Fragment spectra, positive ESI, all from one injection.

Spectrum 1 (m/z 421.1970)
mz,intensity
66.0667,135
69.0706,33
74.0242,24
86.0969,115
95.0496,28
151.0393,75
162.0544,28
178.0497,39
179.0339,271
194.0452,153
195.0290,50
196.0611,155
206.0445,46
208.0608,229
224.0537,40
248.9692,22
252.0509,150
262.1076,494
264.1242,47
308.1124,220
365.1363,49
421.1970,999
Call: Low-mass fragments fit 95.0496 C6H7O+, 86.0969 C5H12N+. Elutes at 179 s.

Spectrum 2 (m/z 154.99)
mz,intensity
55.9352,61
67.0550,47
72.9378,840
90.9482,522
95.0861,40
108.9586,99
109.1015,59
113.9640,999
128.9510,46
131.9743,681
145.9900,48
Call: Reads as inorganic or metal-containing ion. Elutes at 175 s.

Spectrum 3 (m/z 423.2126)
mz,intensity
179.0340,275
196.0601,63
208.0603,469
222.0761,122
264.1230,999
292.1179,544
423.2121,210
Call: Unassigned. Elutes at 174 s.

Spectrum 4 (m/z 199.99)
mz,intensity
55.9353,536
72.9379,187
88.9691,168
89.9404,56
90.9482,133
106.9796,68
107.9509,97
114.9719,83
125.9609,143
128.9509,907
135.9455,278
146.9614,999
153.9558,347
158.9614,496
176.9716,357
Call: Reads as inorganic or metal-containing ion. Elutes at 176 s.

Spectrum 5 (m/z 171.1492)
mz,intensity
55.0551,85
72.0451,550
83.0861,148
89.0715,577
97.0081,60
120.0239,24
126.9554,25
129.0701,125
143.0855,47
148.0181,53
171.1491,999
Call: Low-mass fragments fit 89.0715 C3H9N2O+, 83.0861 C6H11+. Elutes at 177 s.

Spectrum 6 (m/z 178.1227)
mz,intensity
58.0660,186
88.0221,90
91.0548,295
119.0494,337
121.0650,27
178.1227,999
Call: Low-mass fragments fit 121.0650 C8H9O+, 91.0548 C7H7+. Elutes at 175 s.

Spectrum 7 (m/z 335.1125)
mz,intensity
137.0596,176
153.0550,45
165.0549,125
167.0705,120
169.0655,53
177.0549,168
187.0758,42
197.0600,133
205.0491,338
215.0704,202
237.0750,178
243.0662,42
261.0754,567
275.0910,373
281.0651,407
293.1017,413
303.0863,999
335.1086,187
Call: Low-mass fragments fit 167.0705 C9H11O3+. Elutes at 174 s.

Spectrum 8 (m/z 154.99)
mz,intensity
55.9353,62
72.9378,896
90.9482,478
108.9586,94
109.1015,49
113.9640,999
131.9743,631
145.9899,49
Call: Reads as inorganic or metal-containing ion. Elutes at 180 s.

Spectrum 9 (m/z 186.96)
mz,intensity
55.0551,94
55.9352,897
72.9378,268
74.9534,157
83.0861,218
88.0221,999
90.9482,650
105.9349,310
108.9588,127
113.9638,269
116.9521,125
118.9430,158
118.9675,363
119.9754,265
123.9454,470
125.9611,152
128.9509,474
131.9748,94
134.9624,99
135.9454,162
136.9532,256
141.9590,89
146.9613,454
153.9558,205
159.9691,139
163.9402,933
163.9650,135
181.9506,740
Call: Reads as inorganic or metal-containing ion. Elutes at 178 s.

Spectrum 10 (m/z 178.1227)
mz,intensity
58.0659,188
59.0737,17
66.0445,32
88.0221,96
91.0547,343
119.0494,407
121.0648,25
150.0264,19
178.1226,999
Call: Low-mass fragments fit 121.0648 C8H9O+, 91.0547 C7H7+. Elutes at 178 s.

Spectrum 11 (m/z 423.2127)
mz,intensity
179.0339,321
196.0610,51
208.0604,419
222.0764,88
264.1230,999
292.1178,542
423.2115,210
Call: Unknown. Elutes at 176 s.

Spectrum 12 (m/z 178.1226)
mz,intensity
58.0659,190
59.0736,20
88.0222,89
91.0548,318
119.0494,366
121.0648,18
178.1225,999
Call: Low-mass fragments fit 121.0648 C8H9O+, 91.0548 C7H7+. Elutes at 180 s.

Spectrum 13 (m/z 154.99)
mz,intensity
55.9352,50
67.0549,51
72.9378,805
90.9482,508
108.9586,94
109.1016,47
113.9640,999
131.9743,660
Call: Reads as inorganic or metal-containing ion. Elutes at 178 s.

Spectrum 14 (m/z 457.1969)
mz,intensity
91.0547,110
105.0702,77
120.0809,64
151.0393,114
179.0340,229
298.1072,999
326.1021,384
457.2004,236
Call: Low-mass fragments fit 120.0809 C8H10N+, 105.0702 C8H9+, 91.0547 C7H7+. Elutes at 179 s.

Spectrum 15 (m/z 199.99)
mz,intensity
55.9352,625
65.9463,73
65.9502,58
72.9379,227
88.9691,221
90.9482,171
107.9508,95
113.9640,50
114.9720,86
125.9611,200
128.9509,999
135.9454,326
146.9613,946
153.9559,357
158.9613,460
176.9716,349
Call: Reads as inorganic or metal-containing ion. Elutes at 178 s.

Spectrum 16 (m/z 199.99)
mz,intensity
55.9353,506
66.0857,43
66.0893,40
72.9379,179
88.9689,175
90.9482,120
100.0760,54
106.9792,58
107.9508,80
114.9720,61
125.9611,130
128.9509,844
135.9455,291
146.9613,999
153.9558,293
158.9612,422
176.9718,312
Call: Reads as inorganic or metal-containing ion. Elutes at 174 s.

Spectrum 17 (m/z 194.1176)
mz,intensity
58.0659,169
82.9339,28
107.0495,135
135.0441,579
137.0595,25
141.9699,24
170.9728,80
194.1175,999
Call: Low-mass fragments fit 107.0495 C7H7O+. Elutes at 173 s.

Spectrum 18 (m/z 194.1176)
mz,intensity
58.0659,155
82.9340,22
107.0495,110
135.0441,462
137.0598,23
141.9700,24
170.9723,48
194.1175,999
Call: Low-mass fragments fit 107.0495 C7H7O+. Elutes at 175 s.

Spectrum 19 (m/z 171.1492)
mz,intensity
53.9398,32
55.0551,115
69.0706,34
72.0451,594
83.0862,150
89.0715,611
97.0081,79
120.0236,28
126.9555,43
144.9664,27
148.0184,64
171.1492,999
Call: Low-mass fragments fit 89.0715 C3H9N2O+, 83.0862 C6H11+. Elutes at 179 s.

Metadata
Species: Epicoccum nigrum
Mass spectrometer: Q Exactive Plus
Preparation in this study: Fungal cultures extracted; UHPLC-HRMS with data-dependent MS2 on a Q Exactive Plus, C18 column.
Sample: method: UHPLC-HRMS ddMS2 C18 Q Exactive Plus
Title: environmental fungi dataset 01
Tags: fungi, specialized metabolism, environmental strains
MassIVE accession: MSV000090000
